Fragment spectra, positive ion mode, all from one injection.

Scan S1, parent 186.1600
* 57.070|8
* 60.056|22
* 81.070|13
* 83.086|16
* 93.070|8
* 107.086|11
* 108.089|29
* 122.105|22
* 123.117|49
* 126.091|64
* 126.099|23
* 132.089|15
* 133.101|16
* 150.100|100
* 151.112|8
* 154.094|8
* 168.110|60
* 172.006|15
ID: Low-mass fragments fit 126.091 C7H12NO+, 83.086 C6H11+, 81.070 C6H9+. No confident formula. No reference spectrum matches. Retention 746 s.

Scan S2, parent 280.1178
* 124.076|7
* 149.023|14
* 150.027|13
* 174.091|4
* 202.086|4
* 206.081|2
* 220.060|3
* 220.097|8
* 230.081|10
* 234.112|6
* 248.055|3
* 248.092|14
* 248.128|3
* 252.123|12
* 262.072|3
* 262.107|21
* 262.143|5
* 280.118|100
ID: Losses from the precursor: H2O to 262.107, CO to 252.123, CH4O to 248.092, C2H4O2 to 220.097. Tentative composition C14H18NO5+. The call may need more than this one scan. Retention 706 s.

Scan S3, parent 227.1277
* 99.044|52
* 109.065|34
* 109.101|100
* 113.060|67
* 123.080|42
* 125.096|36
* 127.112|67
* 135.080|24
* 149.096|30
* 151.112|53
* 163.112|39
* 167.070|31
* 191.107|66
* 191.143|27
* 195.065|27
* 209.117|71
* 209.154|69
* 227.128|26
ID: Losses from the precursor: H2O to 209.117, 2 H2O to 191.107, CH2O2 + H2O to 163.112. C12H19O4+; most likely C12H18O4 as [M+H]+. No structure assigned. Retention 754 s.
Possible structures for C12H18O4 [M+H]+ (probability): 6% [(2E,6E)-8-acetyloxyocta-2,6-dienyl] acetate, CC(=O)OCC=CCCC=CCOC(C)=O | 4% 3,7-Dimethyl-2E,6E-decadien-1,10-dioic acid, CC(=CC(=O)O)CCC=C(C)CCC(=O)O | 90% none of these

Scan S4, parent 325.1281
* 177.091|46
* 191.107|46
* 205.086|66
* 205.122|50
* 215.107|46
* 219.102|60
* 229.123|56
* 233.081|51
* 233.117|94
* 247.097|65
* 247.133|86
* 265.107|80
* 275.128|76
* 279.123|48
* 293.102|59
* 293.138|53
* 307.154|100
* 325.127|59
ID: Losses from the precursor: CH4O to 293.102, CH2O2 to 279.123, C2H4O2 to 265.107. Ion formula C16H21O7+; adduct and structure open. Retention 903 s.

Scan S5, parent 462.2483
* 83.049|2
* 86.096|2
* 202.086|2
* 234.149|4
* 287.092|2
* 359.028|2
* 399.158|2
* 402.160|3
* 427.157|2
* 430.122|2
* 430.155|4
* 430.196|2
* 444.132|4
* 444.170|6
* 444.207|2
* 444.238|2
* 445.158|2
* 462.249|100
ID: Losses from the precursor: H2O to 444.238. Low-mass fragments fit 86.096 C5H12N+, 83.049 C5H7O+. No confident formula. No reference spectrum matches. Retention 716 s.

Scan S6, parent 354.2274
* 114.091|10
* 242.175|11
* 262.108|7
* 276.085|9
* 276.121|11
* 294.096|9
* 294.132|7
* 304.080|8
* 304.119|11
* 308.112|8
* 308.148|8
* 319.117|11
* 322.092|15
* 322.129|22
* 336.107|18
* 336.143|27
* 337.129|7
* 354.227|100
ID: Tentative composition C19H32NO5+. Retention 709 s.

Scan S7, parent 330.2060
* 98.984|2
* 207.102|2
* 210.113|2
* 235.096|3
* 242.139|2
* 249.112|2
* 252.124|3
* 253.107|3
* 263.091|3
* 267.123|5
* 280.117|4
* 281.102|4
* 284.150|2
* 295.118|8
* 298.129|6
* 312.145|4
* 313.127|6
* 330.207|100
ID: No confident formula. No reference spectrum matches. Retention 761 s.

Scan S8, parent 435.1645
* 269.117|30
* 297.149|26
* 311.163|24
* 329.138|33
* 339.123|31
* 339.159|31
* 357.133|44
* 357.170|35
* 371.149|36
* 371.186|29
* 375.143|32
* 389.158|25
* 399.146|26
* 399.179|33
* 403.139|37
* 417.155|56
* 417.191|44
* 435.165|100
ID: Losses from the precursor: H2O to 417.155, CH4O to 403.139, C2H4O2 to 375.143, CH2O2 + H2O to 371.149. C22H27O9+; most likely C22H26O9 as [M+H]+. No structure assigned. Retention 884 s.

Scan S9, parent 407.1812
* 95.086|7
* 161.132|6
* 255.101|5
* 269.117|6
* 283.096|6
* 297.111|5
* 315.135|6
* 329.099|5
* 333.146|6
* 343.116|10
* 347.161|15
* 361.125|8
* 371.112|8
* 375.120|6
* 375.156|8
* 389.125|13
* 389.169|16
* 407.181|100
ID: Losses from the precursor: CH4O to 375.156, C2H4O2 to 347.161. Low-mass fragments fit 161.132 C12H17+, 95.086 C7H11+. No confident formula. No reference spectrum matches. Retention 679 s.

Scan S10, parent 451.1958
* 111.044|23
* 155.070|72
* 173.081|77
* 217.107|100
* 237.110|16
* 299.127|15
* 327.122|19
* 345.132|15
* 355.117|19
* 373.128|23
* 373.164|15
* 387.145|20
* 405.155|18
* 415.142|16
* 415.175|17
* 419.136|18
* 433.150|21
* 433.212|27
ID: Losses from the precursor: 2 H2O to 415.175, C2H6O to 405.155. Tentative composition C23H31O9+. Retention 835 s.

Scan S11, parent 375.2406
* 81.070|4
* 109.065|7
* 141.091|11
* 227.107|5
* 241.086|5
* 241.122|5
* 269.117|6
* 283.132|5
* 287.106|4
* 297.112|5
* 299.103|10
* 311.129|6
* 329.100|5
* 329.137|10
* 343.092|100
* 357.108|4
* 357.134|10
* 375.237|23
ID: Reads as calcium adduct ion (CaC16H37N3O4+). Retention 745 s.

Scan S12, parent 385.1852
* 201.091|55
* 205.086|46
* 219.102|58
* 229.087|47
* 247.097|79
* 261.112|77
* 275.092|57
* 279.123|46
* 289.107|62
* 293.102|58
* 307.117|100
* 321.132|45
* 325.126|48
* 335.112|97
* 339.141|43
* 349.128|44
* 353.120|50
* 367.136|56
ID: C19H29O8+; most likely C19H28O8 as [M+H]+. No structure assigned. Retention 835 s.

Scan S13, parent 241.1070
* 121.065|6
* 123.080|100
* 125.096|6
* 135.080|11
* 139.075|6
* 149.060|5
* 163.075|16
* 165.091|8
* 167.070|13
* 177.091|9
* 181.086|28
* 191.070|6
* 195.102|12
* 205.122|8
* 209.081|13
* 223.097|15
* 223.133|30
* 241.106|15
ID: Losses from the precursor: H2O to 223.097, CH4O to 209.081, CH2O2 to 195.102, C2H4O2 to 181.086. C12H17O5+; most likely C12H16O5 as [M+H]+. No structure assigned. Retention 728 s.

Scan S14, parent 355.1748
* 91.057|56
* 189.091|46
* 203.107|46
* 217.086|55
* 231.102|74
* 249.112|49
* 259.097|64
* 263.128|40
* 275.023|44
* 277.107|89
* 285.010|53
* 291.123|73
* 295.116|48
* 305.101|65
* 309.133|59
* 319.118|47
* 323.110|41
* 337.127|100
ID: Losses from the precursor: C2H6O to 309.133. C18H27O7+; most likely C18H26O7 as [M+H]+. No structure assigned. Retention 790 s.

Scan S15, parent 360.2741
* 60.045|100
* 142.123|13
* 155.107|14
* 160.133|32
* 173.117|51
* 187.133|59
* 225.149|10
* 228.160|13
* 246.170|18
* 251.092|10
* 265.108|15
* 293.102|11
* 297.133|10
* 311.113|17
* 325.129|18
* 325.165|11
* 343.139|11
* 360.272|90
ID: Low-mass fragments fit 173.117 C9H17O3+, 160.133 C8H18NO2+, 60.045 C2H6NO+. Ranked ion formulas (unconfirmed): C19H38NO5+ (score 0.91, explains 56%). Top candidate: [M+H]+ of C19H37NO5. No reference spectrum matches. Retention 849 s.

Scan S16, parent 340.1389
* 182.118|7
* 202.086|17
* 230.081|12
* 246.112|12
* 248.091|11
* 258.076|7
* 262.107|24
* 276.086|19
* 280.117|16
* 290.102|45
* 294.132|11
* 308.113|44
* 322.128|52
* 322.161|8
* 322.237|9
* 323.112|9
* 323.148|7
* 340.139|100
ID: Losses from the precursor: NH3 to 323.112, H2O to 322.128, CH4O to 308.113, C2H4O2 to 280.117. C16H22NO7+; most likely C16H21NO7 as [M+H]+. No structure assigned. Retention 736 s.

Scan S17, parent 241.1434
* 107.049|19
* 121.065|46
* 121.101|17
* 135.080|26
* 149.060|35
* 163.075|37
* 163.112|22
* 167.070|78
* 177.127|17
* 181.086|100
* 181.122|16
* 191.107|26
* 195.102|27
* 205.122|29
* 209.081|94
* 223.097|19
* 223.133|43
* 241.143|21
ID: Losses from the precursor: H2O to 223.133, 2 H2O to 205.122, C2H6O to 195.102, CH2O2 + H2O to 177.127. C13H21O4+; most likely C13H20O4 as [M+H]+. No structure assigned. Retention 796 s.

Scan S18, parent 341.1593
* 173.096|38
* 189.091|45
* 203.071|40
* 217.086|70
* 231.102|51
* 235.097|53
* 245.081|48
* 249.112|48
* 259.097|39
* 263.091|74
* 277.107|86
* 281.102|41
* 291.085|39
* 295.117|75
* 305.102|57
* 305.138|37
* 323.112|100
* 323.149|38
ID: Losses from the precursor: H2O to 323.149, 2 H2O to 305.138, C2H6O to 295.117. C17H25O7+; most likely C17H24O7 as [M+H]+. No structure assigned. Retention 713 s.

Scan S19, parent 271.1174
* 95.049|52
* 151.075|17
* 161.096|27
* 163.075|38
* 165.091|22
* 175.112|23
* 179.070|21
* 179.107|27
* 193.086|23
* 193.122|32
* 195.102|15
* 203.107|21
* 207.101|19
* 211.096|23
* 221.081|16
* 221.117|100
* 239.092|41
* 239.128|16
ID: Losses from the precursor: CH4O to 239.092, C2H4O2 to 211.096, CH2O2 + H2O to 207.101. C13H19O6+; most likely C13H18O6 as [M+H]+. No structure assigned. Retention 853 s.

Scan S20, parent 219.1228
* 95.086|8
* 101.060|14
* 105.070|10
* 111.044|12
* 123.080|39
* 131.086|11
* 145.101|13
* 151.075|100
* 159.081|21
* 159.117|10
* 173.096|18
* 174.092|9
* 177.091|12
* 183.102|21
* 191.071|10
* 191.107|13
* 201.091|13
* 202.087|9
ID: Losses from the precursor: 2 H2O to 183.102. Low-mass fragments fit 101.060 C5H9O2+, 95.086 C7H11+. Ranked ion formulas (unconfirmed): C10H19O5+ (score 0.17, explains 55%). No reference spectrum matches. Retention 688 s.

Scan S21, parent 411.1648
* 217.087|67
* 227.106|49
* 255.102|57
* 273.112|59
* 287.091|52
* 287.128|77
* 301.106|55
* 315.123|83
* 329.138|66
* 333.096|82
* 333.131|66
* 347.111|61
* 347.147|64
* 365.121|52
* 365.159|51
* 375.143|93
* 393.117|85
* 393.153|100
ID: Losses from the precursor: 2 H2O to 375.143, CH2O2 to 365.159. C20H27O9+; most likely C20H26O9 as [M+H]+. No structure assigned. Retention 758 s.

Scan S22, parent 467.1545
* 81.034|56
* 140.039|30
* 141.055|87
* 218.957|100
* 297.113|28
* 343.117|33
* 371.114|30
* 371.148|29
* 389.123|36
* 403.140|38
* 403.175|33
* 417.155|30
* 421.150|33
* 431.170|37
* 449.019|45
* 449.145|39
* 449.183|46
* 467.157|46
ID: Losses from the precursor: H2O to 449.145, CH2O2 to 421.150, CH2O2 + H2O to 403.140. C22H27O11+; most likely C22H26O11 as [M+H]+. No structure assigned. Retention 801 s.

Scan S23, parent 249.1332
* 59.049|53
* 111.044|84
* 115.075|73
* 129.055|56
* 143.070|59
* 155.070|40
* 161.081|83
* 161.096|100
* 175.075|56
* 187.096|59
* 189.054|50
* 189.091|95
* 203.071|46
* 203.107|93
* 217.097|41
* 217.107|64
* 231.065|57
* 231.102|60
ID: Losses from the precursor: CH4O to 217.107. Low-mass fragments fit 161.081 C7H13O4+, 143.070 C7H11O3+, 115.075 C6H11O2+. No confident formula. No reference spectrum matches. Retention 745 s.

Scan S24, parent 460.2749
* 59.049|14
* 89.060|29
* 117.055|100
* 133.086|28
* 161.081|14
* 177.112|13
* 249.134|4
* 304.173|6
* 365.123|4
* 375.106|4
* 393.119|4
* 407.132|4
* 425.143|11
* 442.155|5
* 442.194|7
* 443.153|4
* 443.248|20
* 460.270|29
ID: Losses from the precursor: NH3 to 443.248. Likely COC(=O)COCCOCCOCCOCCOCCOCCOCCOCCO (C19H38O11, [M+NH4]+). Class: Carboxylic acids and derivatives. Retention 730 s.
Possible structures for C19H38O11 [M+NH4]+ (probability): 70% COC(=O)COCCOCCOCCOCCOCCOCCOCCOCCO | 5% O=C(O)CCOCCOCCOCCOCCOCCOCCOCCOCCO | 25% none of these

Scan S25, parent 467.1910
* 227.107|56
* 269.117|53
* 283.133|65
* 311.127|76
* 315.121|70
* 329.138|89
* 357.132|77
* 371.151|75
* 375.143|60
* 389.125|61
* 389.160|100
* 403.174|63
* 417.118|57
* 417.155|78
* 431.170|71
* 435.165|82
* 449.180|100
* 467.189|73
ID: Losses from the precursor: H2O to 449.180, CH4O to 435.165, 2 H2O to 431.170, CH2O2 + H2O to 403.174. C23H31O10+; most likely C23H30O10 as [M+H]+. No structure assigned. Retention 899 s.

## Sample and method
Listed for the study as a whole: Synechococcus, environmental samples
Mass spectrometer: Q Exactive HF
Preparation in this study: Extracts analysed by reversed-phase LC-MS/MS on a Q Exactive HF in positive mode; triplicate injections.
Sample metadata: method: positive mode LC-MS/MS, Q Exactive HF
Study: DOM Interlab-LCMS 2021 - Lab24
MassIVE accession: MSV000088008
